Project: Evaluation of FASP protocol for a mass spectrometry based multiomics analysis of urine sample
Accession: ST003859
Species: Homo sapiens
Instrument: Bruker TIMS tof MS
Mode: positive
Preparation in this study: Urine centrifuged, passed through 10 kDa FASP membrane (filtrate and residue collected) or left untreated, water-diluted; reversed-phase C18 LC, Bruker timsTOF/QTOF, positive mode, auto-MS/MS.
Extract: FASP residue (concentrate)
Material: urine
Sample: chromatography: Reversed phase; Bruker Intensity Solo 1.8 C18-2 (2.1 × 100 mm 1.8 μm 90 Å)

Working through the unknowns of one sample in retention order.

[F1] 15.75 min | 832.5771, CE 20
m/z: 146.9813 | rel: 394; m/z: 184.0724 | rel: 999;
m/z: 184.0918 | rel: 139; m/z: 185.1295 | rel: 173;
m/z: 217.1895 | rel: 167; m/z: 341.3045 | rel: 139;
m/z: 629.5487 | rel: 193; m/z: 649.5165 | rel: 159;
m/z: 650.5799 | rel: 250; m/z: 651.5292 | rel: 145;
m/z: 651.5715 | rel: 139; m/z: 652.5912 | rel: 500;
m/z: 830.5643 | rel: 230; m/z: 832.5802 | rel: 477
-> Best ion formula, uncertain: C46H84NNaO8P+. This scan alone may not settle the call. Estimated probability 0.70.
Peaks: m/z 832.5802 precursor | m/z 629.5487 C41H73O4+ | m/z 341.3045 C21H41O3+ | m/z 146.9813 C2H5NaO4P+

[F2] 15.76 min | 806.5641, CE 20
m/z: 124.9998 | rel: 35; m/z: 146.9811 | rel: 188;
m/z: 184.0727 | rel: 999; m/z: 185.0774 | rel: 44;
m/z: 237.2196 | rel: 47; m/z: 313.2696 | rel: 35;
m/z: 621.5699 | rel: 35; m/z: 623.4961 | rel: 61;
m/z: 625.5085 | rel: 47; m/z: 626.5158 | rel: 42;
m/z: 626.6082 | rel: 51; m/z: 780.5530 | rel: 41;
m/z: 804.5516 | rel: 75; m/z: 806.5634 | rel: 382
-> A weak lead: PC 38:6, C46H80NO8P, [M+H]+. This scan alone may not settle the call. Estimated probability 0.69.
Peaks: m/z 806.5634 precursor | m/z 780.5530 C44H79NO8P+ (loss of C2H2) | m/z 237.2196 C16H29O+ | m/z 184.0727 C5H15NO4P+

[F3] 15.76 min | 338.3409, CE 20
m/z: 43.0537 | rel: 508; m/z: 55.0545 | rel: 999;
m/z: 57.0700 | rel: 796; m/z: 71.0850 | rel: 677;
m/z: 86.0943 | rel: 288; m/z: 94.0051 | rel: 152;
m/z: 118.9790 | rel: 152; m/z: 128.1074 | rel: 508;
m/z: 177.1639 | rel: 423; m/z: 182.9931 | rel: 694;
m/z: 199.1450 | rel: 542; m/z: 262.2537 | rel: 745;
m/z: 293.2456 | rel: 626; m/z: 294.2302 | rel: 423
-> Best ion formula, uncertain: C22H44NO+. Estimated probability 0.53.
Peaks: m/z 177.1639 C13H21+ | m/z 128.1074 C7H14NO+ | m/z 71.0850 C5H11+ | m/z 57.0700 C4H9+ | m/z 55.0545 C4H7+ | m/z 43.0537 C3H7+

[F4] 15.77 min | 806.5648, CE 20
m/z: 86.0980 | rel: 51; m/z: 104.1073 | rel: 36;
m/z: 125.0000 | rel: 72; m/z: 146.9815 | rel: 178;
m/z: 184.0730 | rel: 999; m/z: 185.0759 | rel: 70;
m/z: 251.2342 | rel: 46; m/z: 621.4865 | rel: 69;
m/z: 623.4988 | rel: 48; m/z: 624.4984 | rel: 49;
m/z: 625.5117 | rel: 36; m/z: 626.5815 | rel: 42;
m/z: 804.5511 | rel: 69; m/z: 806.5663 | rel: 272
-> A weak lead: PC 38:6, C46H80NO8P, [M+H]+. This scan alone may not settle the call. Estimated probability 0.69.
Peaks: m/z 806.5663 precursor | m/z 624.4984 C40H66NO4+ | m/z 621.4865 C41H65O4+ | m/z 184.0730 C5H15NO4P+ | m/z 125.0000 C2H6O4P+

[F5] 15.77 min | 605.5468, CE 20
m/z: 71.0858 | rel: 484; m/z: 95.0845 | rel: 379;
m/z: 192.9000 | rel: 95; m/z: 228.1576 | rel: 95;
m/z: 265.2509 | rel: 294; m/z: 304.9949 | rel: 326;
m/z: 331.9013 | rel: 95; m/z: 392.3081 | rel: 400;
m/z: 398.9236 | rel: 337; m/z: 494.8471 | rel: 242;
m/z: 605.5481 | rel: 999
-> Best ion formula, uncertain: C39H73O4+.

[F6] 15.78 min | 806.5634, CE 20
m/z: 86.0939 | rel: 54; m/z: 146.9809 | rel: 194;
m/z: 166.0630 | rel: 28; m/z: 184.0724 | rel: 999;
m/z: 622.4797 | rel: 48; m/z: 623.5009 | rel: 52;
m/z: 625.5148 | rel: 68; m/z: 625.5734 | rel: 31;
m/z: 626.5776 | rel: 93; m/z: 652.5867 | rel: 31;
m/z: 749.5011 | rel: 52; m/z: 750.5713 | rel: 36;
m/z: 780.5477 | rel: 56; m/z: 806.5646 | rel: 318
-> Likely the lipid PC 38:6 (C46H80NO8P, [M+H]+). Estimated probability 0.74.
Peaks: m/z 780.5477 C44H79NO8P+ (loss of C2H2) | m/z 184.0724 C5H15NO4P+

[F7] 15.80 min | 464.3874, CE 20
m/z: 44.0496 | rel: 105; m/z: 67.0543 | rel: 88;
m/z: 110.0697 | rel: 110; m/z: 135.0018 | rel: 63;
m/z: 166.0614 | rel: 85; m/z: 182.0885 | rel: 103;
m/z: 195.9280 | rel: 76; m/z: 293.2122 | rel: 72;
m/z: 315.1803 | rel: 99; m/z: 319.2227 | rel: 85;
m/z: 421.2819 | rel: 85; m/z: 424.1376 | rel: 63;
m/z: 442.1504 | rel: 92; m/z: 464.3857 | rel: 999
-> Low-mass fragments fit 67.0543 C5H7+, 44.0496 C2H6N+.

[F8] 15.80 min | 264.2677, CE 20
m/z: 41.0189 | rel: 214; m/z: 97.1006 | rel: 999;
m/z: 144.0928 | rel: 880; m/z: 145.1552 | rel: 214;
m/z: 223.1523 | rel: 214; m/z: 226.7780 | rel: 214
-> Low-mass fragments fit 97.1006 C7H13+.
